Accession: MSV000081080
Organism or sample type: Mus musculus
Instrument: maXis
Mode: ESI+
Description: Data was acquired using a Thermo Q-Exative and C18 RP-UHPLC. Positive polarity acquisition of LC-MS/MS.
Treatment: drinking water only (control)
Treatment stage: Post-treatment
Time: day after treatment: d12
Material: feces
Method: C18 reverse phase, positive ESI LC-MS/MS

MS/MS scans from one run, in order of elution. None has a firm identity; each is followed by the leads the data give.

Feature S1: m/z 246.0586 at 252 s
top [over 50%] | 228.0478 [C13H10NOS+ (H2O lost)]
high [15 to 50%] | 182.0622; 194.0611; 204.0484 [C11H10NOS+ (C2H2O lost)]; 212.0713 [C13H10NO2+ (H2S lost)]; 229.0505
mid [4 to 15%] | 115.0527; 159.0305 [C9H5NO2+•]; 166.0648 [C12H8N+ (CH4O2S lost)]; 184.0737
Annotation?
C13H12NO2S+; most likely C13H11NO2S as [M+H]+. No structure assigned. This scan alone may not settle the call.

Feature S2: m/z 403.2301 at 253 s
top [over 50%] | 331.2086 [C15H32NaO6+ (C3H4O2 lost)]; 403.2289 [C18H36NaO8+ (precursor)]
high [15 to 50%] | 332.2130
mid [4 to 15%] | 246.1138
What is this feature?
C18H36NaO8+; most likely C18H36O8 as [M+Na]+. No structure assigned. This scan alone may not settle the call.
Chance of each structure for C18H36O8 [M+Na]+: CCC(C)COCCOCCOCCOCCOCCOCCC(=O)O (0.22); CC(O)COC(C)COC(C)COC(C)COC(C)COCCC(=O)O (0.21); CCCCCOCCOCCOCCOCCOCCOCCC(=O)O (0.04); none of these (0.53)

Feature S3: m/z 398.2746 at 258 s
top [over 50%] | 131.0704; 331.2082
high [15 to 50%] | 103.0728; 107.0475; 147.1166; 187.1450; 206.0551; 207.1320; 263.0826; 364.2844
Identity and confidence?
Ion formula probably C18H40NO8+. This ion alone may not settle the call. Some main peaks are unassigned, so the spectrum may be mixed.

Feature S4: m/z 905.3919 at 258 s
top [over 50%] | 905.3942 [C49H54N8NaO8+ (precursor)]
low [up to 4%] | 177.0538 [C10H9O3+]; 323.0936; 461.1839; 461.6832; 462.1906; 501.2583; 591.2559; 597.2261; 903.3856
Best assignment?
Ion formula probably C49H54N8NaO8+. This scan alone may not settle the call.

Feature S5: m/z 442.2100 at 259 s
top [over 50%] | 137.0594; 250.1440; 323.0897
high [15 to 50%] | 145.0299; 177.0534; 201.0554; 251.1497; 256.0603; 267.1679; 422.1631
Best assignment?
No formula scored well. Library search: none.

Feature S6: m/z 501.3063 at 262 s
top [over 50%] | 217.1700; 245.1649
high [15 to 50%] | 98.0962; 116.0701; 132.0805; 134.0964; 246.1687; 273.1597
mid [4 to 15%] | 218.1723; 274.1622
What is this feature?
Fragments with one fitting formula: 134.0964 C9H12N+, 132.0805 C9H10N+, 116.0701 C5H10NO2+, 98.0962 C6H12N+. Tentative formulas, best first: C27H41N4O5+ 0.15. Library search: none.

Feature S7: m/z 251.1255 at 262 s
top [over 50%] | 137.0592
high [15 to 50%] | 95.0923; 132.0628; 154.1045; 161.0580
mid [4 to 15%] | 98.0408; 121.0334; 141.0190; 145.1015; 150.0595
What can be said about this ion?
Ion formula probably C12H20NaO4+. This scan alone may not settle the call. Some main peaks are unassigned, so the spectrum may be mixed.

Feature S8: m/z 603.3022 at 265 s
top [over 50%] | 313.1745 [C15H25N2O5+]
high [15 to 50%] | 116.0703 [C5H10NO2+]; 120.0804 [C8H10N+]; 180.1038; 200.0925 [C9H14NO4+]; 228.0862 [C10H14NO5+]; 263.1387 [C14H19N2O3+]; 267.1702 [C14H23N2O3+]; 295.1638 [C15H23N2O4+]; 341.1708 [C16H25N2O6+]
What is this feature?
C30H43N4O9+; most likely C30H42N4O9 as [M+H]+. No structure assigned. This scan alone may not settle the call.

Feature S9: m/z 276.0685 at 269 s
top [over 50%] | 200.0288 [C12H8OS+•]; 202.0091 [C11H6O2S+•]; 245.0498 [C13H11NO2S+•]
high [15 to 50%] | 171.0250; 173.0588 [C11H9O2+]; 203.0410; 216.0244 [C12H8O2S+•]; 216.0470 [C12H10NOS+ (C2H4O2 lost)]; 217.0304; 218.0356
What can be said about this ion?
Ion formula probably C14H14NO3S+.

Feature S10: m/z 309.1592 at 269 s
top [over 50%] | 144.0805 [C10H10N+]
high [15 to 50%] | 107.0491 [C7H7O+]; 143.0706; 145.0289 [C9H5O2+]; 147.0437 [C9H7O2+]
mid [4 to 15%] | 91.0527; 107.0836; 145.0858; 147.1149; 148.0440
What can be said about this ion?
C19H21N2O2+; most likely C19H20N2O2 as [M+H]+. No structure assigned.

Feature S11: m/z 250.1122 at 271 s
top [over 50%] | 134.0457 [C5H4N5+]; 182.0487 [C6H8N5S+ (C5H8 lost)]
high [15 to 50%] | 165.0231 [C6H5N4S+ (C5H11N lost)]; 167.0277
mid [4 to 15%] | 141.0378; 150.1008; 152.0553; 183.0488; 184.0460; 194.0461
Best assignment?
C11H16N5S+; most likely C11H15N5S as [M+H]+. No structure assigned. This scan alone may not settle the call.
Chance of each structure for C11H15N5S [M+H]+: N-(3-methylbut-2-enyl)-2-methylsulfanyl-7H-purin-6-amine, CSc1nc(NCC=C(C)C)c2[nH]cnc2n1 (0.25); N-(3-methylbut-3-enyl)-2-methylsulfanyl-7H-purin-6-amine, C=C(C)CCNc1nc(SC)nc2nc[nH]c12 (0.03); none of these (0.72)

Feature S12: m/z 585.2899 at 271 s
top [over 50%] | 182.0816 [C9H12NO3+]; 295.1645 [C15H23N2O4+]; 323.1583
high [15 to 50%] | 116.0695; 120.0795; 154.0869 [C8H12NO2+]; 263.1393 [C14H19N2O3+]; 296.1707; 324.1661 [C13H26NO8+]; 442.2360
What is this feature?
Ion formula probably C30H41N4O8+. This scan alone may not settle the call.

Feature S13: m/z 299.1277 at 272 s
top [over 50%] | 107.0487 [C7H7O+ from *Cc1cccc(O)c1]; 133.0646 [C9H9O+]
high [15 to 50%] | 105.0690 [C8H9+]; 145.0646 [C10H9O+]
mid [4 to 15%] | 108.0513; 115.0570; 117.0705 [C9H9+]; 121.0632; 159.0813 [C11H11O+]; 248.0807
What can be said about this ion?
Likely Enterolactone, O=C1OCC(Cc2cccc(O)c2)C1Cc1cccc(O)c1 (C18H18O4, [M+H]+). Likely class: Furanoid lignans.
Chance of each structure for C18H18O4 [M+H]+: Enterolactone, O=C1OCC(Cc2cccc(O)c2)C1Cc1cccc(O)c1 (0.85); none of these (0.15)

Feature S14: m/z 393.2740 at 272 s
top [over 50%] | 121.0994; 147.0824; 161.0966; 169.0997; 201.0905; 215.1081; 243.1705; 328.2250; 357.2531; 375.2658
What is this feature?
Ion formula probably C22H37N2O4+. This scan alone may not settle the call.

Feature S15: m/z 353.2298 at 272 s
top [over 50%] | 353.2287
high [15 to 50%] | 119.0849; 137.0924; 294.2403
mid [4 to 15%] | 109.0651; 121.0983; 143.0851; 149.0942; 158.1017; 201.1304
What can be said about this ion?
Ion formula probably C18H34NaO5+. This ion alone may not settle the call.

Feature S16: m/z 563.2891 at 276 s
top [over 50%] | 225.1603 [C12H21N2O2+]; 253.1549 [C13H21N2O3+]; 263.1390 [C14H19N2O3+]
high [15 to 50%] | 116.0700 [C5H10NO2+]; 120.0797 [C8H10N+]; 169.1333 [C9H17N2O+]; 181.1326 [C10H17N2O+]; 226.1662; 273.1642; 561.3378
Annotation?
Ion formula probably C28H43N4O6S+.

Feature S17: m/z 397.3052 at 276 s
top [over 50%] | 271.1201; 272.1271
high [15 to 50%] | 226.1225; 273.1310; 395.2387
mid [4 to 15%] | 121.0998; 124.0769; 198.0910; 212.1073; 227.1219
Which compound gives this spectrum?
Ion formula probably C22H41N2O4+. This spectrum alone may not be enough to confirm it. Some main peaks are unassigned, so the spectrum may be mixed.

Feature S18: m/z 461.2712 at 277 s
top [over 50%] | 389.2514; 461.2707 [C21H42NaO9+ (precursor)]
high [15 to 50%] | 390.2526
mid [4 to 15%] | 331.2104 [C17H31O6+]; 391.2538
Which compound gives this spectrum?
C21H42NaO9+; most likely C21H42O9 as [M+Na]+. No structure assigned.
Chance of each structure for C21H42O9 [M+Na]+: CC(O)COC(C)COC(C)COC(C)COC(C)COC(C)COCCC(=O)O (0.24); CC(O)COC(C)COC(C)COC(C)COC(C)COC(C)COC(C)C(=O)O (in silico) (0.11); none of these (0.65)

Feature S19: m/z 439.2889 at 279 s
top [over 50%] | 131.0698 [C6H11O3+]; 137.0589 [C8H9O2+]
high [15 to 50%] | 103.0758 [C5H11O2+]; 157.1007 [C12H13+]; 176.0457 [C10H8O3+•]; 177.0520; 308.0649
mid [4 to 15%] | 163.0406; 231.1115; 267.1714
Annotation?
C21H43O9+; most likely C21H42O9 as [M+H]+. No structure assigned. This ion alone may not settle the call.

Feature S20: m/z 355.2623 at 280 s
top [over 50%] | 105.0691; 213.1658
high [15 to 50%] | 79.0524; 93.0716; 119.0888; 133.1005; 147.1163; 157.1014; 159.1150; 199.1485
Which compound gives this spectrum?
The ion is C24H35O2+. May be an in-source fragment.

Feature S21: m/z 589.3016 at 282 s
top [over 50%] | 466.2333 [C26H32N3O5+]
high [15 to 50%] | 299.1387 [C17H19N2O3+]; 464.2178 [C26H30N3O5+]; 465.2219; 467.2341
mid [4 to 15%] | 343.1656 [C19H23N2O4+]; 348.2051 [C22H26N3O+]; 406.2108 [C24H28N3O3+]; 421.2357; 589.3010 [C33H41N4O6+ (precursor)]
Which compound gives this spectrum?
C33H41N4O6+; most likely C33H40N4O6 as [M+H]+. No structure assigned.
Chance of each structure for C33H40N4O6 [M+H]+: CC=C1C(=CC2=NC(=Cc3[nH]c(CC4NC(=O)C(CC)=C4C)c(C)c3CCC(=O)O)C(CCC(=O)O)=C2C)NC(=O)C1C (in silico) (0.13); none of these (0.87)

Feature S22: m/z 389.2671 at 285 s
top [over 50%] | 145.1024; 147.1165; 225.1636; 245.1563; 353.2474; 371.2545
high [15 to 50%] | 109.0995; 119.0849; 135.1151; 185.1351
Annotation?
C24H37O4+; most likely C24H36O4 as [M+H]+. No structure assigned.

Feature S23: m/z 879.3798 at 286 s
top [over 50%] | 177.0546 [C10H9O3+]; 291.1331 [C15H19N2O4+]; 325.1058 [C19H17O5+]
high [15 to 50%] | 178.0572; 265.1538 [C14H21N2O3+]; 351.0845; 439.1856 [C24H27N2O6+]; 589.2505 [C28H37N4O10+]; 703.3322 [C38H47N4O9+]; 879.3799 [C48H55N4O12+ (precursor)]
Best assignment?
C48H55N4O12+; most likely C48H54N4O12 as [M+H]+. No structure assigned.
Chance of each structure for C48H54N4O12 [M+H]+: COc1cc(C=CC(=O)NCCCCNC(=O)C=Cc2cc(OC)c3c(c2)C(C(=O)NCCCCNC(=O)C=Cc2ccc(O)c(OC)c2)C(c2ccc(O)c(OC)c2)O3)ccc1O (in silico) (0.12); none of these (0.88)

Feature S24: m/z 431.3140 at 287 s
top [over 50%] | 159.1166 [C12H15+]; 161.1349; 355.2600
high [15 to 50%] | 133.1011 [C10H13+]; 145.1027; 147.1161 [C11H15+]; 213.1640 [C16H21+]; 241.1965; 337.2517 [C24H33O+ (C3H10O3 lost)]; 413.3066 [C27H41O3+ (H2O lost)]
Identity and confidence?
The ion is C27H43O4+. This scan alone may not settle the call.

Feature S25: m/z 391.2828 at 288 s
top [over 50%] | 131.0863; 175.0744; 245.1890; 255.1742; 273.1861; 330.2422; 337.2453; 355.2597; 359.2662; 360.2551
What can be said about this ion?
The ion is C24H39O4+. This scan alone may not settle the call.

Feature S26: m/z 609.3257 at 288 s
top [over 50%] | 166.0864 [C9H12NO2+]
high [15 to 50%] | 148.0763 [C9H10NO+]; 150.0903 [C9H12NO+]; 167.0891; 168.1022 [C9H14NO2+]; 291.1706 [C16H23N2O3+]; 293.1870 [C16H25N2O3+]
mid [4 to 15%] | 273.1587 [C16H21N2O2+]; 275.1736; 357.1440 [C19H21N2O5+]
What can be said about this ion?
C33H45N4O7+; most likely C33H44N4O7 as [M+H]+. No structure assigned.
Chance of each structure for C33H44N4O7 [M+H]+: CCC1=C(C)C(Cc2[nH]c(Cc3[nH]c(CC4NC(=O)C(C)=C4CCO)c(C)c3CCC(=O)O)c(CCC(=O)O)c2C)NC1=O (0.10); none of these (0.90)

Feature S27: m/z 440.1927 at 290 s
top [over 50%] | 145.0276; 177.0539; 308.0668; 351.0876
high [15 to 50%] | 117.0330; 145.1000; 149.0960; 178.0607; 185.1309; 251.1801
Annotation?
Fragments with one fitting formula: 149.0960 C10H13O+. Tentative formulas, best first: C20H31N3O6P+ 0.10. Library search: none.

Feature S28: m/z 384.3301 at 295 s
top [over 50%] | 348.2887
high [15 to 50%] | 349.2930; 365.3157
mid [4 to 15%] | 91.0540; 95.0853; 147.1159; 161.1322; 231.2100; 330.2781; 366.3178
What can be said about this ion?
Fragments with one fitting formula: 161.1322 C12H17+, 95.0853 C7H11+, 91.0540 C7H7+. No formula scored well. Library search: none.

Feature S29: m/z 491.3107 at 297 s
top [over 50%] | 130.0867 [C6H12NO2+]; 255.1703 [C13H23N2O3+]; 327.1932; 473.3012 [C27H41N2O5+ (H2O lost)]
high [15 to 50%] | 128.0702 [C6H10NO2+]; 128.1067 [C7H14NO+]; 183.1859 [C11H23N2+]; 404.2315 [C22H32N2O5+•]; 405.2390 [C22H33N2O5+ (C5H10O lost)]; 474.3033
Which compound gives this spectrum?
Ion formula probably C27H43N2O6+. This scan alone may not settle the call.

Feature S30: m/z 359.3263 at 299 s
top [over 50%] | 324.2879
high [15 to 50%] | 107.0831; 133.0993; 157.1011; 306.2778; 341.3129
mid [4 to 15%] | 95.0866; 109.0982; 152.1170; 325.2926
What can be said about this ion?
Ion formula probably C20H43N2O3+.
